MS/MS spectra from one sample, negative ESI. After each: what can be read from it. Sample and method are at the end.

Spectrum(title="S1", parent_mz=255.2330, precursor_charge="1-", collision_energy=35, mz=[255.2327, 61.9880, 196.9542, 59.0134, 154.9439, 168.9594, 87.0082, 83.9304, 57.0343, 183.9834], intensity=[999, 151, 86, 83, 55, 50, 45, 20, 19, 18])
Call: Best ion formula, uncertain: C16H31O2-. Possibly formed in the source. It comes off at 4.8 min.

Spectrum(title="S2", parent_mz=578.3472, precursor_charge="1-", collision_energy=35, mz=[281.2478, 506.3238, 224.0689, 280.2358, 279.2324, 87.0085, 78.9588, 242.0797, 168.0428, 152.9955], intensity=[999, 142, 95, 56, 52, 52, 43, 28, 25, 23], annotation=["C18H33O2-", "C25H49NO7P- (loss of C3H4O2)", "C7H15NO5P-", "", "C18H31O2-", "C3H3O3-", "O3P-", "", "", ""])
Call: Tentatively the lipid PC 20:1;O (C28H54NO9P, [M-H]-). It comes off at 4.8 min.

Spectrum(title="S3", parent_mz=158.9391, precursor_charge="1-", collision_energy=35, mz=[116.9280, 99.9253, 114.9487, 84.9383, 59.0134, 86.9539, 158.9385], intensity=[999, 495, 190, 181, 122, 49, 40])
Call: Likely inorganic or metal-containing ion. It comes off at 4.9 min.

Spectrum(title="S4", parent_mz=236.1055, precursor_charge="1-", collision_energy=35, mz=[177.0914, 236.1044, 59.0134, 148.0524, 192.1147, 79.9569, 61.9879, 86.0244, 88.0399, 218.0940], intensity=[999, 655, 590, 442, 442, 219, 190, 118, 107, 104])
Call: Losses from the precursor: H2O to 218.0940, CO2 to 192.1147. Low-mass fragments fit 88.0399 C3H6NO2-, 86.0244 C3H4NO2-, 59.0134 C2H3O2-. Tentative formulas, best first: C9H19NO4P- (score 0.25, explains 85%). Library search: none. It comes off at 4.8 min.

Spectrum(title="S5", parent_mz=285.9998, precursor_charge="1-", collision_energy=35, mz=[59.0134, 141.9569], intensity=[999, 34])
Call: Low-mass fragments fit 59.0134 C2H3O2-. Tentative formulas, best first: C5H10N3O7P2- (score 0.19, explains 66%); C6H10ClN3O6P- (score 0.11, explains 66%). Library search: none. It comes off at 4.8 min.

Spectrum(title="S6", parent_mz=582.3420, precursor_charge="1-", collision_energy=35, mz=[87.0086, 283.2637, 255.2327, 508.3400, 224.0691, 78.9589, 480.3092], intensity=[999, 500, 94, 76, 55, 25, 21], annotation=["C3H3O3-", "C18H35O2-", "C16H31O2-", "", "C7H15NO5P-", "", ""])
Call: Probably PC 18:0, C26H52NO8P, as [M+HCOO]-. It comes off at 4.9 min.

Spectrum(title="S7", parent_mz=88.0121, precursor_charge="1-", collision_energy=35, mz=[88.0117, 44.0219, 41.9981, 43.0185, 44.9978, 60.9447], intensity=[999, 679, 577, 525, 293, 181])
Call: Composition C3H3O3-; not identified further. The selected precursor is its M+1 isotope peak. It comes off at 4.8 min.

Spectrum(title="S8", parent_mz=578.3472, precursor_charge="1-", collision_energy=35, mz=[279.2318, 504.3083, 224.0685, 78.9586, 168.0425, 242.0791], intensity=[999, 140, 85, 34, 24, 22], annotation=["C18H31O2-", "C25H47NO7P- (loss of C3H6O2)", "C7H15NO5P-", "", "", ""])
Call: Probably LPC 18:2, C26H50NO7P, as [M+CH3COO]-. It comes off at 4.8 min.

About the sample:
Sample origin: Homo sapiens
Acquired on: Thermo Orbitrap Fusion Lumos Tribrid
This injection: treatment: CD19 CAR T cell therapy; method: HILIC negative; clinical group: leukemia, short-term responder to CD19 CAR T therapy; material: bone marrow serum; time: day 28 after CAR T infusion; sample source: Bone marrow serum
Study: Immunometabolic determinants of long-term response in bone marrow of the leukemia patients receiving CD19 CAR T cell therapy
